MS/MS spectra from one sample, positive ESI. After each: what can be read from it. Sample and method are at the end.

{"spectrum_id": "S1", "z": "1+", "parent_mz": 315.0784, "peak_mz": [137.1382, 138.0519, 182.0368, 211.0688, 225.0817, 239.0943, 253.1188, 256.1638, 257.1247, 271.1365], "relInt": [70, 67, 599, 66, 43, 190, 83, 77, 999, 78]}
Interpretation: Ion formula probably C10H16N2NaO8+. This scan alone may not settle the call. Some main peaks are unassigned, so the spectrum may be mixed. Retention 165 s.

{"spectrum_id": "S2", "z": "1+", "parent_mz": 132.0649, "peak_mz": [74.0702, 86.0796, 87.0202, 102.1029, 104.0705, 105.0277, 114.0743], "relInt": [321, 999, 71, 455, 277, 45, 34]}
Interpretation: Ion formula probably C5H10NO3+. This scan alone may not settle the call. Some main peaks are unassigned, so the spectrum may be mixed. Retention 166 s.

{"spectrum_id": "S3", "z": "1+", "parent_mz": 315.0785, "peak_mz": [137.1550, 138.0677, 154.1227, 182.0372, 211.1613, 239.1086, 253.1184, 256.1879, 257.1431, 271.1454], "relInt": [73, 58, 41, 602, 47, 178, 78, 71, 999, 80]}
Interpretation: Ion formula probably C10H16N2NaO8+. This scan alone may not settle the call. Some main peaks are unassigned, so the spectrum may be mixed. Retention 175 s.

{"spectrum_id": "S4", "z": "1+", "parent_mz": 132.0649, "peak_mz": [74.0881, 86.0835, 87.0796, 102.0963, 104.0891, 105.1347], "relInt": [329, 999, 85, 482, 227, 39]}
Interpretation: Ion formula probably C5H10NO3+. This scan alone may not settle the call. Some main peaks are unassigned, so the spectrum may be mixed. Retention 165 s.

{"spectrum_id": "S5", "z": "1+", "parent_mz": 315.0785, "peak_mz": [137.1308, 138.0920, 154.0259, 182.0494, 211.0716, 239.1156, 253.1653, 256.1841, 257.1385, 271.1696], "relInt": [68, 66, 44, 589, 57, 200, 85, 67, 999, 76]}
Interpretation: Composition C10H16N2NaO8+; not identified further. This scan alone may not settle the call. Some main peaks are unassigned, so the spectrum may be mixed. Retention 168 s.

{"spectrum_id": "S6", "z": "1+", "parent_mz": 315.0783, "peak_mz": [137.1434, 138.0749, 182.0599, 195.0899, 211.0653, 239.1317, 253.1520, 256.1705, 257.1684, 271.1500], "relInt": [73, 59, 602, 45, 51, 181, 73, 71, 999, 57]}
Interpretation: Ion formula probably C10H16N2NaO8+. This scan alone may not settle the call. Some main peaks are unassigned, so the spectrum may be mixed. Retention 170 s.

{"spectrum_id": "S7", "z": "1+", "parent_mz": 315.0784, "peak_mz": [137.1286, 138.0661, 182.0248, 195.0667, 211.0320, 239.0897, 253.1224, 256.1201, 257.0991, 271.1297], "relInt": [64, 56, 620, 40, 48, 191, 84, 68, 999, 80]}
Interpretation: Ion formula probably C10H16N2NaO8+. This scan alone may not settle the call. Some main peaks are unassigned, so the spectrum may be mixed. Retention 164 s.

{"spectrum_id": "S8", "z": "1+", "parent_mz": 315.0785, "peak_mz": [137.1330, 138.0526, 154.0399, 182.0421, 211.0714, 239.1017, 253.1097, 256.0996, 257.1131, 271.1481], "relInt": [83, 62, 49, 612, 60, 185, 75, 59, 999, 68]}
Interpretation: Ion formula probably C10H16N2NaO8+. This scan alone may not settle the call. Some main peaks are unassigned, so the spectrum may be mixed. Retention 171 s.

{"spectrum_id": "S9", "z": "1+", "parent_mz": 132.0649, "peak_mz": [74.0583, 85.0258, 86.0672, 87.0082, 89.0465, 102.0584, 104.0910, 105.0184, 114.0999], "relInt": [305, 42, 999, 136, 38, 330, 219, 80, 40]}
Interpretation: Ion formula probably C5H10NO3+. This scan alone may not settle the call. Some main peaks are unassigned, so the spectrum may be mixed. Retention 175 s.

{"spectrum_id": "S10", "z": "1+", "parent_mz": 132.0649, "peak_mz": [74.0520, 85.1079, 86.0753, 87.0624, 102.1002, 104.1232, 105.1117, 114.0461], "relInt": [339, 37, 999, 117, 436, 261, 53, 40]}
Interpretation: Ion formula probably C5H10NO3+. This scan alone may not settle the call. Some main peaks are unassigned, so the spectrum may be mixed. Retention 173 s.

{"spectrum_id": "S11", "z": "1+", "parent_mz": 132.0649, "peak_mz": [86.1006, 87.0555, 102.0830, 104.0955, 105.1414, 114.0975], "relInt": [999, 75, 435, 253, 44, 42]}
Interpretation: Ion formula probably C5H10NO3+. This scan alone may not settle the call. Some main peaks are unassigned, so the spectrum may be mixed. Retention 166 s.

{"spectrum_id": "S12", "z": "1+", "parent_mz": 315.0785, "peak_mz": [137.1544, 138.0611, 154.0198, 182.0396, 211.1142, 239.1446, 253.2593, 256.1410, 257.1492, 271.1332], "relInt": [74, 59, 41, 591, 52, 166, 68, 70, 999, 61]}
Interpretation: Ion formula probably C10H16N2NaO8+. This scan alone may not settle the call. Some main peaks are unassigned, so the spectrum may be mixed. Retention 166 s.

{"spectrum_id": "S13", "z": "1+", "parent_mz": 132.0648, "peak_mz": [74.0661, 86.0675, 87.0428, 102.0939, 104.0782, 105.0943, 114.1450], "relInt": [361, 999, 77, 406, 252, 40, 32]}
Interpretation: Ion formula probably C5H10NO3+. This scan alone may not settle the call. Some main peaks are unassigned, so the spectrum may be mixed. Retention 164 s.

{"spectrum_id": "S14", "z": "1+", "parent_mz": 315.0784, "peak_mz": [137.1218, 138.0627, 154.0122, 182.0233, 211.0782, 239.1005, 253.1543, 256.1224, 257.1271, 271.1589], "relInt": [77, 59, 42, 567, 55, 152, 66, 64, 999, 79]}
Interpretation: Ion formula probably C10H16N2NaO8+. This scan alone may not settle the call. Some main peaks are unassigned, so the spectrum may be mixed. Retention 163 s.

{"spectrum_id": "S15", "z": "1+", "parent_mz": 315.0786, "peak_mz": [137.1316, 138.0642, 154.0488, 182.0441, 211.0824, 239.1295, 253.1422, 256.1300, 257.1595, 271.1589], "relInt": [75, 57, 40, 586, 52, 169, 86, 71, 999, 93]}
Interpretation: Ion formula probably C10H16N2NaO8+. This scan alone may not settle the call. Some main peaks are unassigned, so the spectrum may be mixed. Retention 174 s.

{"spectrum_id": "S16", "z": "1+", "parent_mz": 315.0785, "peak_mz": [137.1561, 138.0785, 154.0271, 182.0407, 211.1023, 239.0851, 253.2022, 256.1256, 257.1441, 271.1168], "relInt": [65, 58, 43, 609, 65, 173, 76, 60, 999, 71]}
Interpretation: Ion formula probably C10H16N2NaO8+. This scan alone may not settle the call. Some main peaks are unassigned, so the spectrum may be mixed. Retention 172 s.

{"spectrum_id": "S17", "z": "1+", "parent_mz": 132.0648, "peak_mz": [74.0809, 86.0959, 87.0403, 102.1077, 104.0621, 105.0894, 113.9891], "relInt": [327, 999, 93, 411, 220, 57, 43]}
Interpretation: Ion formula probably C5H10NO3+. This scan alone may not settle the call. Some main peaks are unassigned, so the spectrum may be mixed. Retention 170 s.

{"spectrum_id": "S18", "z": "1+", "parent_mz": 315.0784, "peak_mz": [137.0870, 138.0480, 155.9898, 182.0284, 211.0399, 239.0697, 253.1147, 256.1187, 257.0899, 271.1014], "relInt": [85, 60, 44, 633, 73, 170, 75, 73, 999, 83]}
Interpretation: Ion formula probably C10H16N2NaO8+. This scan alone may not settle the call. Some main peaks are unassigned, so the spectrum may be mixed. Retention 164 s.

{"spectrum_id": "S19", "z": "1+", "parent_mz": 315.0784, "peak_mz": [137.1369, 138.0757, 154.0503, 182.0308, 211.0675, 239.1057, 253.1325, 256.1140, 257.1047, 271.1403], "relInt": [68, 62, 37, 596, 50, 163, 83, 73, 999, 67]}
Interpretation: Ion formula probably C10H16N2NaO8+. This scan alone may not settle the call. Some main peaks are unassigned, so the spectrum may be mixed. Retention 170 s.

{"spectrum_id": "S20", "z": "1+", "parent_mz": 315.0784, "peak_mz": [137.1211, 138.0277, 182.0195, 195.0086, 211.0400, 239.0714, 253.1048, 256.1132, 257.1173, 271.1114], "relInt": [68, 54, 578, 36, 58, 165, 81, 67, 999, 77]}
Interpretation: Ion formula probably C10H16N2NaO8+. This scan alone may not settle the call. Some main peaks are unassigned, so the spectrum may be mixed. Retention 162 s.

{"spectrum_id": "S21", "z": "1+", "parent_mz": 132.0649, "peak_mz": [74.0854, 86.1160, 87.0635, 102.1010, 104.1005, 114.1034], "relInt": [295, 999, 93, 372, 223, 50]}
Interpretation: Ion formula probably C5H10NO3+. This scan alone may not settle the call. Some main peaks are unassigned, so the spectrum may be mixed. Retention 167 s.

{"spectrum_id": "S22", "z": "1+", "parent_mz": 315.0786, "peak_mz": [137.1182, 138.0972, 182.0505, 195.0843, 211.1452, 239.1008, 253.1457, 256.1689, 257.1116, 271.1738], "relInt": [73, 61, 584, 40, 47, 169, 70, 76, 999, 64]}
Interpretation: Ion formula probably C10H16N2NaO8+. This scan alone may not settle the call. Some main peaks are unassigned, so the spectrum may be mixed. Retention 173 s.

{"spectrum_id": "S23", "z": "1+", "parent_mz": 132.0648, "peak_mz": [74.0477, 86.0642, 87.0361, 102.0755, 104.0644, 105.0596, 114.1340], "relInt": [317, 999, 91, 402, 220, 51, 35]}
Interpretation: Ion formula probably C5H10NO3+. This scan alone may not settle the call. Some main peaks are unassigned, so the spectrum may be mixed. Retention 171 s.

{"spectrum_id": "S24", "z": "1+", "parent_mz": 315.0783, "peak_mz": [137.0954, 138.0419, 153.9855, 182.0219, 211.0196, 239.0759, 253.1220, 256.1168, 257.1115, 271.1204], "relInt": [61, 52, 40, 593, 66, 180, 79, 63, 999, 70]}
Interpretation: Ion formula probably C10H16N2NaO8+. This scan alone may not settle the call. Some main peaks are unassigned, so the spectrum may be mixed. Retention 158 s.

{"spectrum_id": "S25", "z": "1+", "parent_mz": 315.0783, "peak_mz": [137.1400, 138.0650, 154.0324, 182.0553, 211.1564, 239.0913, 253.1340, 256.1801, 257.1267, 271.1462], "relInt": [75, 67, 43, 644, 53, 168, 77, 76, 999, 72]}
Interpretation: Ion formula probably C10H16N2NaO8+. This scan alone may not settle the call. Some main peaks are unassigned, so the spectrum may be mixed. Retention 159 s.

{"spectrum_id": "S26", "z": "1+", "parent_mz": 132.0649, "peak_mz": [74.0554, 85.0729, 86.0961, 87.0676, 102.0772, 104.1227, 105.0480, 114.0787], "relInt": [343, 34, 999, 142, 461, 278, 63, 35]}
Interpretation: Ion formula probably C5H10NO3+. This scan alone may not settle the call. Some main peaks are unassigned, so the spectrum may be mixed. Retention 171 s.

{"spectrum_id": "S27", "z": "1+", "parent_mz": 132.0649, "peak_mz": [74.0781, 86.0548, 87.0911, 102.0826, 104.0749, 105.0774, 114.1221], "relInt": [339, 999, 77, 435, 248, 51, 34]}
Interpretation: Ion formula probably C5H10NO3+. This scan alone may not settle the call. Some main peaks are unassigned, so the spectrum may be mixed. Retention 168 s.

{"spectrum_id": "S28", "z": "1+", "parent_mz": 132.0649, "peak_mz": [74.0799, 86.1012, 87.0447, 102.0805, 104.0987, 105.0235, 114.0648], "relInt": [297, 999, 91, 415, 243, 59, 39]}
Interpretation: Ion formula probably C5H10NO3+. This scan alone may not settle the call. Some main peaks are unassigned, so the spectrum may be mixed. Retention 172 s.

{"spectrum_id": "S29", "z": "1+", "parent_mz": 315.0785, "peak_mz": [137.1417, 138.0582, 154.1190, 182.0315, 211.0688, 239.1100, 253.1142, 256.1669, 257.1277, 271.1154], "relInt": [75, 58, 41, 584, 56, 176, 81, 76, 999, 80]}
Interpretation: Ion formula probably C10H16N2NaO8+. This scan alone may not settle the call. Some main peaks are unassigned, so the spectrum may be mixed. Retention 167 s.

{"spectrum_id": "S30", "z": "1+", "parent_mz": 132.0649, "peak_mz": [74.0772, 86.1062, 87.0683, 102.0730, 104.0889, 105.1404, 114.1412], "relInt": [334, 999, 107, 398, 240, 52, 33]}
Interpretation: Ion formula probably C5H10NO3+. This scan alone may not settle the call. Some main peaks are unassigned, so the spectrum may be mixed. Retention 169 s.

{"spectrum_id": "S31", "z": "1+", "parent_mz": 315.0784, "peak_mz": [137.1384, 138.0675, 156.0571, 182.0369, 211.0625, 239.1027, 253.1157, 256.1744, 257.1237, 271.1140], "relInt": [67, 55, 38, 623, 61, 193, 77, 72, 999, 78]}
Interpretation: Ion formula probably C10H16N2NaO8+. This scan alone may not settle the call. Some main peaks are unassigned, so the spectrum may be mixed. Retention 161 s.

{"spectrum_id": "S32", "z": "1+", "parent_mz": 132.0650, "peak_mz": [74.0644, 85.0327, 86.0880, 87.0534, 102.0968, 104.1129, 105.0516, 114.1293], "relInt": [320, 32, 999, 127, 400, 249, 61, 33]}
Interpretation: Ion formula probably C5H10NO3+. This scan alone may not settle the call. Some main peaks are unassigned, so the spectrum may be mixed. Retention 174 s.

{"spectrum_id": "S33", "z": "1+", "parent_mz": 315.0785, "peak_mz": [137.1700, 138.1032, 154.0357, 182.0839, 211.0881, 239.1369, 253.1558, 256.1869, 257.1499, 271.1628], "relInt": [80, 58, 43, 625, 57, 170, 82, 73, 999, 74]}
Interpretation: Ion formula probably C10H16N2NaO8+. This scan alone may not settle the call. Some main peaks are unassigned, so the spectrum may be mixed. Retention 169 s.

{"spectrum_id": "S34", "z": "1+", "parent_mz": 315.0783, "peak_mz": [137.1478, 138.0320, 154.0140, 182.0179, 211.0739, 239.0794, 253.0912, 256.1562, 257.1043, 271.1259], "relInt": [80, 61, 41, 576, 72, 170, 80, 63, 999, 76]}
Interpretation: Ion formula probably C10H16N2NaO8+. This scan alone may not settle the call. Some main peaks are unassigned, so the spectrum may be mixed. Retention 160 s.

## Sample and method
Species: Homo sapiens
Instrument: LTQ Orbitrap Velos (Thermo Scientific)
Preparation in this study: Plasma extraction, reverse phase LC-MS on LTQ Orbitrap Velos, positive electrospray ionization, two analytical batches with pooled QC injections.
This injection: material: maternal plasma
Project: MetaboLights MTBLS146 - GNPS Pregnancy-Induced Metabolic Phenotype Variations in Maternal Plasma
